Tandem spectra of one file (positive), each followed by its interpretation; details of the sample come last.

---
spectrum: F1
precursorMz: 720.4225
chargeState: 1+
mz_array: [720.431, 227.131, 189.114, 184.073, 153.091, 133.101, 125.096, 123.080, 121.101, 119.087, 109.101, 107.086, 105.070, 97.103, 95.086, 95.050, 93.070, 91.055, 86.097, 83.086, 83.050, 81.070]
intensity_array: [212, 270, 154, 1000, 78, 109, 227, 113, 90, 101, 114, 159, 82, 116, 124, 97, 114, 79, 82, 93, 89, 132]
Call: By mass alone: 133.101 C10H13+, 121.101 C9H13+, 109.101 C8H13+, 107.086 C8H11+, 105.070 C8H9+, 95.086 C7H11+, 95.050 C6H7O+, 93.070 C7H9+, 91.055 C7H7+, 86.097 C5H12N+, 83.086 C6H11+, 83.050 C5H7O+, 81.070 C6H9+. No formula scored well. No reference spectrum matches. Retention 285 s.

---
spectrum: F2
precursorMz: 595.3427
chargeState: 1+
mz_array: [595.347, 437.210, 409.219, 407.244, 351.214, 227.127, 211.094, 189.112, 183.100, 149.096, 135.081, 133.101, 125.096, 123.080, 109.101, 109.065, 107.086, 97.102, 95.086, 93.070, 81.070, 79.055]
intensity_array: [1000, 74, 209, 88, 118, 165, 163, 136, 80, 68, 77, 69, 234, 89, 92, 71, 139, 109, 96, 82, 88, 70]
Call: Best ion formula, uncertain: C30H52NaO10+. Retention 286 s.
Fragment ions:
- 79.055 C6H7+
- 81.070 C6H9+
- 93.070 C7H9+
- 95.086 C7H11+
- 97.102 C7H13+
- 107.086 C8H11+
- 109.065 C7H9O+
- 109.101 C8H13+
- 133.101 C10H13+
- 149.096 C10H13O+
- 183.100 C8H16NaO3+
- 189.112 C9H17O4+
- 211.094 C9H16NaO4+
- 227.127 C12H19O4+
- 351.214 C18H32NaO5+
- 407.244 C23H35O6+
- 409.219 C20H34NaO7+
- 595.347 C30H52NaO10+ (precursor)

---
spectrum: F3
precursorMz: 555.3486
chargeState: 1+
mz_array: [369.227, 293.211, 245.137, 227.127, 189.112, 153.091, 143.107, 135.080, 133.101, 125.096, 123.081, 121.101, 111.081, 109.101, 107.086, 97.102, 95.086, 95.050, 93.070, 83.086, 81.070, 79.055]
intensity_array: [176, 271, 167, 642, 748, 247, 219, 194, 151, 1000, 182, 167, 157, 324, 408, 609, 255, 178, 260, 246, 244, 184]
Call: Best ion formula, uncertain: C30H51O9+. Retention 287 s.
Fragment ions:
- 79.055 C6H7+
- 81.070 C6H9+
- 83.086 C6H11+
- 93.070 C7H9+
- 95.050 C6H7O+
- 95.086 C7H11+
- 97.102 C7H13+
- 107.086 C8H11+
- 109.101 C8H13+
- 111.081 C7H11O+
- 121.101 C9H13+
- 133.101 C10H13+
- 143.107 C8H15O2+
- 153.091 C9H13O2+
- 189.112 C9H17O4+
- 227.127 C12H19O4+
- 245.137 C12H21O5+
- 293.211 C18H29O3+
- 369.227 C20H33O6+

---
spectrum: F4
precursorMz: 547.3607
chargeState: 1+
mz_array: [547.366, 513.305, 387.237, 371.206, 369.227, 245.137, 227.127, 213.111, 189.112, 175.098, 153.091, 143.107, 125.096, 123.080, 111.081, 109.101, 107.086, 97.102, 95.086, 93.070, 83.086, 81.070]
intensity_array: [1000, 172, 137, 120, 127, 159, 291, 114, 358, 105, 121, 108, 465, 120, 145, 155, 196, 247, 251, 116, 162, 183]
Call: By mass alone: 143.107 C8H15O2+, 111.081 C7H11O+, 109.101 C8H13+, 107.086 C8H11+, 97.102 C7H13+, 95.086 C7H11+, 93.070 C7H9+, 83.086 C6H11+, 81.070 C6H9+. Candidate ion formulas, none certain: C32H51O7+ (score 0.31, explains 90%); C30H52NaO7+ (score 0.08, explains 90%). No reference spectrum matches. Retention 287 s.

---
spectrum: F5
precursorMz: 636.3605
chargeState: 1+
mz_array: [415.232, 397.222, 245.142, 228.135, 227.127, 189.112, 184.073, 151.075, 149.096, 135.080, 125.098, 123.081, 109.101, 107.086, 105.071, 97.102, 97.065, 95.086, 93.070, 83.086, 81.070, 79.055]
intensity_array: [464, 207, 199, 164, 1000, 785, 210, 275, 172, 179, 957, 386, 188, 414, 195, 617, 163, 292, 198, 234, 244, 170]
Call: Ion C30H54NO13+, likely [M+NH4]+ of C30H50O13; structure open. Retention 288 s.
Fragment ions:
- 79.055 C6H7+
- 81.070 C6H9+
- 83.086 C6H11+
- 93.070 C7H9+
- 95.086 C7H11+
- 97.065 C6H9O+
- 97.102 C7H13+
- 107.086 C8H11+
- 109.101 C8H13+
- 149.096 C10H13O+
- 151.075 C9H11O2+
- 184.073 C9H12O4+•
- 189.112 C9H17O4+
- 227.127 C12H19O4+
- 245.142 C15H19NO2+•
- 397.222 C21H33O7+
- 415.232 C21H35O8+

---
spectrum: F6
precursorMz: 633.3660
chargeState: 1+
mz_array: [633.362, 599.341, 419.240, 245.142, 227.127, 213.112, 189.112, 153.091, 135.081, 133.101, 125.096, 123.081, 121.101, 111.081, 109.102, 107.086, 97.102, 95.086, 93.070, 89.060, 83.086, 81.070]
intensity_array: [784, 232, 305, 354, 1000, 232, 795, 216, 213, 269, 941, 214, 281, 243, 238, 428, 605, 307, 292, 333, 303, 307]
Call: By mass alone: 133.101 C10H13+, 121.101 C9H13+, 111.081 C7H11O+, 109.102 C8H13+, 107.086 C8H11+, 97.102 C7H13+, 95.086 C7H11+, 93.070 C7H9+, 89.060 C4H9O2+, 83.086 C6H11+, 81.070 C6H9+. Possible markers: 89.060 (polyethylene glycol unit). No formula scored well. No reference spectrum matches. Retention 289 s.

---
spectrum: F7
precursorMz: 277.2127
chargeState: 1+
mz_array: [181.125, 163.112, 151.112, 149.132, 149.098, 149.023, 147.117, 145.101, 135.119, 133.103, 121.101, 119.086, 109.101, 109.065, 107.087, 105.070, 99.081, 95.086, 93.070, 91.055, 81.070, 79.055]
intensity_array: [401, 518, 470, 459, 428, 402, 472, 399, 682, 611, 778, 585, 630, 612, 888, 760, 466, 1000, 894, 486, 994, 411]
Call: By mass alone: 109.101 C8H13+, 99.081 C6H11O+, 95.086 C7H11+, 81.070 C6H9+. Candidate ion formulas, none certain: C13H29N2O4+ (score 0.42, explains 80%). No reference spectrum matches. Retention 289 s.

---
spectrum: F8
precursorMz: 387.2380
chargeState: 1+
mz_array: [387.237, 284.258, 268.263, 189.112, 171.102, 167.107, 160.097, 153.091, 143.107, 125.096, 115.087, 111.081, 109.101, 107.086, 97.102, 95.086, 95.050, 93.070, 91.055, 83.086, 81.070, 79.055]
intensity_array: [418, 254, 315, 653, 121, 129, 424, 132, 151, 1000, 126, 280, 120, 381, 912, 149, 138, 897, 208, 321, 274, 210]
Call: The ion is C20H35O7+. This scan alone may not settle the call. Retention 289 s.
Fragment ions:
- 79.055 C6H7+
- 81.070 C6H9+
- 83.086 C6H11+
- 91.055 C7H7+
- 93.070 C7H9+
- 95.050 C6H7O+
- 95.086 C7H11+
- 97.102 C7H13+
- 107.086 C8H11+
- 109.101 C8H13+
- 111.081 C7H11O+
- 143.107 C8H15O2+
- 153.091 C9H13O2+
- 167.107 C10H15O2+
- 171.102 C9H15O3+
- 189.112 C9H17O4+
- 387.237 C20H35O7+ (precursor)

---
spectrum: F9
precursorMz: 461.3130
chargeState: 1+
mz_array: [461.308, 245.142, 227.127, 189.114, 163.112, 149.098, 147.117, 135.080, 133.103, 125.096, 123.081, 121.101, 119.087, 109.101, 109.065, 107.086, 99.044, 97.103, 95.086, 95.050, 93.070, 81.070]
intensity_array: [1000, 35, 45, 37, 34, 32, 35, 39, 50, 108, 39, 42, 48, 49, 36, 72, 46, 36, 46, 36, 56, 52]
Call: By mass alone: 163.112 C11H15O+, 147.117 C11H15+, 121.101 C9H13+, 109.101 C8H13+, 109.065 C7H9O+, 107.086 C8H11+, 99.044 C5H7O2+, 95.086 C7H11+, 95.050 C6H7O+, 93.070 C7H9+, 81.070 C6H9+. No formula scored well. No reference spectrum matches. Retention 290 s.

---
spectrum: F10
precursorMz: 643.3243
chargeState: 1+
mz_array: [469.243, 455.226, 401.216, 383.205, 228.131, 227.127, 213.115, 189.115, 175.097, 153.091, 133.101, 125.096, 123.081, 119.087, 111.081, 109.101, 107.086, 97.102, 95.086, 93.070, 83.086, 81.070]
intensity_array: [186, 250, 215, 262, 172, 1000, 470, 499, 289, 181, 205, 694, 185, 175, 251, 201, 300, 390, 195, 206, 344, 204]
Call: By mass alone: 133.101 C10H13+, 111.081 C7H11O+, 109.101 C8H13+, 107.086 C8H11+, 97.102 C7H13+, 95.086 C7H11+, 93.070 C7H9+, 83.086 C6H11+, 81.070 C6H9+. No formula scored well. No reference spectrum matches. Retention 293 s.

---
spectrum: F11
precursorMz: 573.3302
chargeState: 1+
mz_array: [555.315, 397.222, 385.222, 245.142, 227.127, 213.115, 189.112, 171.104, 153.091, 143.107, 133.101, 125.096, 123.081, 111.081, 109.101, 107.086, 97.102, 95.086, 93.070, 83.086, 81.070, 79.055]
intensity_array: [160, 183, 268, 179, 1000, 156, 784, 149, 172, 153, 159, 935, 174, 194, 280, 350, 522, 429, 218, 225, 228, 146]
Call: By mass alone: 143.107 C8H15O2+, 133.101 C10H13+, 111.081 C7H11O+, 109.101 C8H13+, 107.086 C8H11+, 97.102 C7H13+, 95.086 C7H11+, 93.070 C7H9+, 83.086 C6H11+, 81.070 C6H9+, 79.055 C6H7+. No formula scored well. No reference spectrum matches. Retention 296 s.

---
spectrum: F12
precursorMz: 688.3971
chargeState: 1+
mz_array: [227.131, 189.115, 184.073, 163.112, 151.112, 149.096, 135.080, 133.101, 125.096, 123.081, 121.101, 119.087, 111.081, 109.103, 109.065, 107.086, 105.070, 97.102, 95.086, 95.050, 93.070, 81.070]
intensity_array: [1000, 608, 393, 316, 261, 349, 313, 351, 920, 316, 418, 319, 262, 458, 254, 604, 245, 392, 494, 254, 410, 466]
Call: By mass alone: 163.112 C11H15O+, 151.112 C10H15O+, 149.096 C10H13O+, 133.101 C10H13+, 121.101 C9H13+, 111.081 C7H11O+, 109.065 C7H9O+, 107.086 C8H11+, 105.070 C8H9+, 97.102 C7H13+, 95.086 C7H11+, 95.050 C6H7O+, 93.070 C7H9+, 81.070 C6H9+. No formula scored well. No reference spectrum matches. Retention 297 s.

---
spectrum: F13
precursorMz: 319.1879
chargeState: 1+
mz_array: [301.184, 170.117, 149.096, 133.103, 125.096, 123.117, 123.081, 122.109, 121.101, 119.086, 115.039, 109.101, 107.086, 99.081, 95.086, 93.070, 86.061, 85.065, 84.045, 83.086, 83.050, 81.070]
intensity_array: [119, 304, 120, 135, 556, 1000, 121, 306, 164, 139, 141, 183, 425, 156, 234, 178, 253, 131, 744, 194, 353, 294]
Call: By mass alone: 149.096 C10H13O+, 123.117 C9H15+, 121.101 C9H13+, 119.086 C9H11+, 115.039 C5H7O3+, 109.101 C8H13+, 107.086 C8H11+, 99.081 C6H11O+, 95.086 C7H11+, 93.070 C7H9+, 86.061 C4H8NO+, 85.065 C5H9O+, 84.045 C4H6NO+, 83.086 C6H11+, 83.050 C5H7O+, 81.070 C6H9+. Possible markers: 84.045 (glutamate or glutamine fragment). No formula scored well. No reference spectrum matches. Retention 297 s.

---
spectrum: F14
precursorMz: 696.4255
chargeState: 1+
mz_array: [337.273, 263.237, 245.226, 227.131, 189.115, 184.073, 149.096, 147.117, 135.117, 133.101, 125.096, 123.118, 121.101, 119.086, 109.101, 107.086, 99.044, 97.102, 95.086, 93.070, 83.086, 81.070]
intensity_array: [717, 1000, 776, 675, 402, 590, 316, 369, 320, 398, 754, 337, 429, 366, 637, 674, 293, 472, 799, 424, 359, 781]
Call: By mass alone: 149.096 C10H13O+, 147.117 C11H15+, 135.117 C10H15+, 133.101 C10H13+, 121.101 C9H13+, 119.086 C9H11+, 109.101 C8H13+, 107.086 C8H11+, 99.044 C5H7O2+, 97.102 C7H13+, 95.086 C7H11+, 93.070 C7H9+, 83.086 C6H11+, 81.070 C6H9+. Candidate ion formulas, none certain: C44H58NO6+ (score 0.22, explains 96%). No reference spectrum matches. Retention 301 s.

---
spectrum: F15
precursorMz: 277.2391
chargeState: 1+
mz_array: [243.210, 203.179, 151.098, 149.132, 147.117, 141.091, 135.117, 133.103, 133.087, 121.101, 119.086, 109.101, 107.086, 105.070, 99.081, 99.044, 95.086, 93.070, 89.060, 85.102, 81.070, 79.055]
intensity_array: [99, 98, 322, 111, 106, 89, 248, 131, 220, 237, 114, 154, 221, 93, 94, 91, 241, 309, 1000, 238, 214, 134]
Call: By mass alone: 89.060 C4H9O2+, 85.102 C6H13+. Possible markers: 89.060 (polyethylene glycol unit). No formula scored well. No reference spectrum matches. Retention 305 s.

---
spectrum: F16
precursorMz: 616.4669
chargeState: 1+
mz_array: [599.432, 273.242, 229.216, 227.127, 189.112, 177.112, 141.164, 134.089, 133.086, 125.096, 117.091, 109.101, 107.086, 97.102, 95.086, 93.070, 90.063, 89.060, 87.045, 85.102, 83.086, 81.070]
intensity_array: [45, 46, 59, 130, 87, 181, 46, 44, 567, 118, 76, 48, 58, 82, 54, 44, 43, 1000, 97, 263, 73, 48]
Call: By mass alone: 133.086 C6H13O3+, 117.091 C6H13O2+, 107.086 C8H11+, 97.102 C7H13+, 95.086 C7H11+, 89.060 C4H9O2+, 87.045 C4H7O2+, 85.102 C6H13+, 83.086 C6H11+. Possible markers: 133.086 (polyethylene glycol unit), 89.060 (polyethylene glycol unit). No formula scored well. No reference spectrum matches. Retention 310 s.

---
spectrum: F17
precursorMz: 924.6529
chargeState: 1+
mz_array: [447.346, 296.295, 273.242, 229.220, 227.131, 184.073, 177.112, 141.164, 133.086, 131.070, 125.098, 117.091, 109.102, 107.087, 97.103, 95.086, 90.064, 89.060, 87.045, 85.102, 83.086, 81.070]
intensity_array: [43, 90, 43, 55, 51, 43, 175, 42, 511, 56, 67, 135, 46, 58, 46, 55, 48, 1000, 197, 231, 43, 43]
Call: By mass alone: 133.086 C6H13O3+, 131.070 C6H11O3+, 117.091 C6H13O2+, 95.086 C7H11+, 89.060 C4H9O2+, 87.045 C4H7O2+, 85.102 C6H13+. Possible markers: 133.086 (polyethylene glycol unit), 89.060 (polyethylene glycol unit). No formula scored well. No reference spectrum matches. Retention 311 s.

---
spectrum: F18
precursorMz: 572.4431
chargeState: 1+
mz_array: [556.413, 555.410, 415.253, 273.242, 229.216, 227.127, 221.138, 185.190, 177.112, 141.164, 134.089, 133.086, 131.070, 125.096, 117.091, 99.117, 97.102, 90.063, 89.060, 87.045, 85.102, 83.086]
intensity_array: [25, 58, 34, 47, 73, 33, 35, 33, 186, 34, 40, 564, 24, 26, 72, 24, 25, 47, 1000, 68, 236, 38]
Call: By mass alone: 133.086 C6H13O3+, 117.091 C6H13O2+, 89.060 C4H9O2+, 87.045 C4H7O2+, 85.102 C6H13+. Possible markers: 133.086 (polyethylene glycol unit), 89.060 (polyethylene glycol unit). No formula scored well. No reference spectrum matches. Retention 312 s.

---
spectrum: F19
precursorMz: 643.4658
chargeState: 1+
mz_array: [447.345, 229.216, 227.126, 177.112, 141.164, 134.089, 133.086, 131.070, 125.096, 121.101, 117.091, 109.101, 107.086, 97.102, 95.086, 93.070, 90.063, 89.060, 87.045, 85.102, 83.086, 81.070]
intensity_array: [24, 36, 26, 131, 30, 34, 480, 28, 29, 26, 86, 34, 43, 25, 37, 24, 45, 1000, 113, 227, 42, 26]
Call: By mass alone: 133.086 C6H13O3+, 117.091 C6H13O2+, 89.060 C4H9O2+, 87.045 C4H7O2+, 85.102 C6H13+. Possible markers: 133.086 (polyethylene glycol unit), 89.060 (polyethylene glycol unit). No formula scored well. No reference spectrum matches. Retention 313 s.

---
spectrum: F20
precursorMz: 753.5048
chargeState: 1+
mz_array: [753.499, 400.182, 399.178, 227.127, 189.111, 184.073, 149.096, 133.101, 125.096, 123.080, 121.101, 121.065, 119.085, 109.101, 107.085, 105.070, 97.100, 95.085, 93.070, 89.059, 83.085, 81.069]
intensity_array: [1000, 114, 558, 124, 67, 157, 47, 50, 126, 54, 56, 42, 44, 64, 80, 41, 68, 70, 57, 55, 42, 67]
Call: By mass alone: 133.101 C10H13+, 121.101 C9H13+, 121.065 C8H9O+, 119.085 C9H11+, 109.101 C8H13+, 105.070 C8H9+, 95.085 C7H11+, 93.070 C7H9+, 89.059 C4H9O2+, 83.085 C6H11+, 81.069 C6H9+. No formula scored well. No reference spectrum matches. Retention 314 s.

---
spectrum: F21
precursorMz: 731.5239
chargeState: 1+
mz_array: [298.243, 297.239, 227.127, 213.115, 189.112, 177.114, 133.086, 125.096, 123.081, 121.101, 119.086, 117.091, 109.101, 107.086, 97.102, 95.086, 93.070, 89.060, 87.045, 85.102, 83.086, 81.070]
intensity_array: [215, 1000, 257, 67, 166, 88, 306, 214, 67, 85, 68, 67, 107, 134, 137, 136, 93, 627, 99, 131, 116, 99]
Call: By mass alone: 133.086 C6H13O3+, 121.101 C9H13+, 119.086 C9H11+, 117.091 C6H13O2+, 109.101 C8H13+, 107.086 C8H11+, 97.102 C7H13+, 95.086 C7H11+, 93.070 C7H9+, 89.060 C4H9O2+, 87.045 C4H7O2+, 85.102 C6H13+, 83.086 C6H11+, 81.070 C6H9+. Possible markers: 133.086 (polyethylene glycol unit), 89.060 (polyethylene glycol unit). No formula scored well. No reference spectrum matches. Retention 314 s.

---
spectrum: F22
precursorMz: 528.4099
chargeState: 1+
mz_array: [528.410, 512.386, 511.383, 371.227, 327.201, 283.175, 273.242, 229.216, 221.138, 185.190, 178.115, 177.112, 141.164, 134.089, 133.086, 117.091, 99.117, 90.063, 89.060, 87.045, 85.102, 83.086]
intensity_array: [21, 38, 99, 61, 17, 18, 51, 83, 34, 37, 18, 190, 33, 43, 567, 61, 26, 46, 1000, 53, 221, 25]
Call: [M+NH4]+ of C26H54O9; a weak lead is CCCCCCCCCCOCCOCCOCCOCCOCCOCCOCCOCCO or something close to it. Class: Organooxygen compounds. Retention 314 s.
Fragment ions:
- 85.102 C6H13+
- 87.045 C4H7O2+
- 89.060 C4H9O2+
- 117.091 C6H13O2+
- 133.086 C6H13O3+
- 177.112 C8H17O4+
- 229.216 C14H29O2+
- 273.242 C16H33O3+
- 371.227 C16H35O9+
- 511.383 C26H55O9+
- 528.410 C26H58NO9+ (precursor)
Structure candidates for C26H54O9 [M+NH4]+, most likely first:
- CCCCCCCCCCOCCOCCOCCOCCOCCOCCOCCOCCO (0.69)
- something else (0.31)

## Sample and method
Source given for the study: drinking fountain
MS platform: Q Exactive
Preparation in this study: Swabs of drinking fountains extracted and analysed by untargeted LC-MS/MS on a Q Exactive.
Setting: public drinking fountain
Material: drinking fountain swab
Study: Wide MS Course Human Habitat Group 5
Tags: Metabolomics, Meta-metabolimcs
MassIVE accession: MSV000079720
